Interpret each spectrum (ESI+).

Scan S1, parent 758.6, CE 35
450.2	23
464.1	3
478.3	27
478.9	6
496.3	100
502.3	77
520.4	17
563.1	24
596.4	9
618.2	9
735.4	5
Best ion formula, uncertain: C42H81NO8P+. A better scan would help confirm this. It comes off at 36.5 min.

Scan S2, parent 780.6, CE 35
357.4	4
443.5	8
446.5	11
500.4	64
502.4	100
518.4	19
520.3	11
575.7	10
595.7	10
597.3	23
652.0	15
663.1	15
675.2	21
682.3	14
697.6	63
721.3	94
Best ion formula, uncertain: C42H80NNaO8P+. Another ion of the same compound would help confirm this. It comes off at 36.5 min.

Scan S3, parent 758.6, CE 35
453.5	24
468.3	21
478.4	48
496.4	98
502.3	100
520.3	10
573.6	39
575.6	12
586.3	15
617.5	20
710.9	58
Best ion formula, uncertain: C42H81NO8P+. A better scan would help confirm this. It comes off at 36.5 min.

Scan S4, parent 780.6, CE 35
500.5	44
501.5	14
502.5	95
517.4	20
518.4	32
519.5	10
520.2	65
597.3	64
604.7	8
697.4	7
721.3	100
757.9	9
Best ion formula, uncertain: C42H80NNaO8P+. Another ion of the same compound would help confirm this. It comes off at 36.5 min.

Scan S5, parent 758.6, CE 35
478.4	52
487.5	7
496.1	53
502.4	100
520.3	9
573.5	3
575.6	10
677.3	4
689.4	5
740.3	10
Best ion formula, uncertain: C42H81NO8P+. A better scan would help confirm this. It comes off at 36.5 min.

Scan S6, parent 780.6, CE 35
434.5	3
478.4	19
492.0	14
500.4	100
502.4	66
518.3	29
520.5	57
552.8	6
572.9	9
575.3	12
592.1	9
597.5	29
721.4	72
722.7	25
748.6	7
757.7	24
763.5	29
Best ion formula, uncertain: C42H80NNaO8P+. Another ion of the same compound would help confirm this. It comes off at 36.6 min.

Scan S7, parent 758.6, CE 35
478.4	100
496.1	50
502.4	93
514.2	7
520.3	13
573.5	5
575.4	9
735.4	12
Best ion formula, uncertain: C42H81NO8P+. A better scan would help confirm this. It comes off at 36.6 min.

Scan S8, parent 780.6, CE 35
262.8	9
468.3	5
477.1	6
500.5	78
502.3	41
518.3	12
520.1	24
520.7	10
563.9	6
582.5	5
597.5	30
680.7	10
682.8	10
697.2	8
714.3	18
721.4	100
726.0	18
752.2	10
Best ion formula, uncertain: C42H80NNaO8P+. Another ion of the same compound would help confirm this. It comes off at 36.6 min.

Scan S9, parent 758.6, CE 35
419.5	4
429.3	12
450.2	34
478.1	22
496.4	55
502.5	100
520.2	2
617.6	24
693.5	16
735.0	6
Best ion formula, uncertain: C42H81NO8P+. A better scan would help confirm this. It comes off at 36.6 min.

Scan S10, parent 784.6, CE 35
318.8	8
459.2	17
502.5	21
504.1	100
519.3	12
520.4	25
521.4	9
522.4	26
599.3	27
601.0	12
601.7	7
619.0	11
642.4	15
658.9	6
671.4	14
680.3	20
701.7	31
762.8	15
Best ion formula, uncertain: C44H83NO8P+. It comes off at 36.6 min.

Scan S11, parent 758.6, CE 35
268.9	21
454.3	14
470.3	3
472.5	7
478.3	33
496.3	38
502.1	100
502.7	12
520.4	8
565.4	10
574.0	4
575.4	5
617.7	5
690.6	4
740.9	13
Best ion formula, uncertain: C42H81NO8P+. A better scan would help confirm this. It comes off at 36.6 min.

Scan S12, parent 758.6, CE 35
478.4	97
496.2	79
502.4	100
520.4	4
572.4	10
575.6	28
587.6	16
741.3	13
Best ion formula, uncertain: C42H81NO8P+. A better scan would help confirm this. It comes off at 36.7 min.

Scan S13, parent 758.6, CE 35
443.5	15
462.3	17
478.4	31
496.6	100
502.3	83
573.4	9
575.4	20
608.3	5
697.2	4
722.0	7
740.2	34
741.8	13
Best ion formula, uncertain: C42H81NO8P+. A better scan would help confirm this. It comes off at 36.7 min.

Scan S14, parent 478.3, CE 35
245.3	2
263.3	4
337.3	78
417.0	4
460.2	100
Best ion formula, uncertain: C23H45NO7P+. A better scan would help confirm this. It comes off at 37.7 min.

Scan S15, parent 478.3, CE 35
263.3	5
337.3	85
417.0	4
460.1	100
Best ion formula, uncertain: C23H45NO7P+. A better scan would help confirm this. It comes off at 37.8 min.

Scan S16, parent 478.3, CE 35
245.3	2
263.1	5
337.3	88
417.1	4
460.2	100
Best ion formula, uncertain: C23H45NO7P+. A better scan would help confirm this. It comes off at 37.8 min.

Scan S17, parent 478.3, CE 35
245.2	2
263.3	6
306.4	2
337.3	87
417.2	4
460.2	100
Best ion formula, uncertain: C23H45NO7P+. It comes off at 37.8 min.

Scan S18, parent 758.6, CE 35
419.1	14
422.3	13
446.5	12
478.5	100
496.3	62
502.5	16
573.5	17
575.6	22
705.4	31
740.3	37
Best ion formula, uncertain: C42H81NO8P+. It comes off at 37.8 min.

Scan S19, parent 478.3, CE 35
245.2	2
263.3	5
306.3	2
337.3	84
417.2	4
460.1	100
Best ion formula, uncertain: C23H45NO7P+. A better scan would help confirm this. It comes off at 37.9 min.

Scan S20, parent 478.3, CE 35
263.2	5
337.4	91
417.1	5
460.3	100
Best ion formula, uncertain: C23H45NO7P+. A better scan would help confirm this. It comes off at 37.9 min.

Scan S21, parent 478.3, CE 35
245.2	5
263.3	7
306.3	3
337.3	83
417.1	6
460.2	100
Best ion formula, uncertain: C23H45NO7P+. It comes off at 37.9 min.

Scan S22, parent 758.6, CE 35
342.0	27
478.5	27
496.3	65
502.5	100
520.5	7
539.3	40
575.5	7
Tentatively the lipid PC 34:2 (C42H80NO8P, [M+H]+). It comes off at 38.2 min.

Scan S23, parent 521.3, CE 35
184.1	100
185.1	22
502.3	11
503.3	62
Tentatively the lipid LPC 18:2 (C26H50NO7P, [M+H]+). What was isolated is the M+1 isotope of that ion. It comes off at 38.8 min.

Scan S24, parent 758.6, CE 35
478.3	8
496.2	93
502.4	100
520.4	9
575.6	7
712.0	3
Best ion formula, uncertain: C42H81NO8P+. A better scan would help confirm this. It comes off at 38.8 min.

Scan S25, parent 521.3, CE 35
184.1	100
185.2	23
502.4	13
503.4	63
Tentatively the lipid LPC 18:2 (C26H50NO7P, [M+H]+). What was isolated is the M+1 isotope of that ion. It comes off at 38.8 min.

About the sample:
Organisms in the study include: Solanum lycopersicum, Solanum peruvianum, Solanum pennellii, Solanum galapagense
Acquired on: LTQ-FT (Thermo Fisher Scientific)
Run details: tissue: fruit; cultivar: LA1408; organism: Solanum galapagense
Project: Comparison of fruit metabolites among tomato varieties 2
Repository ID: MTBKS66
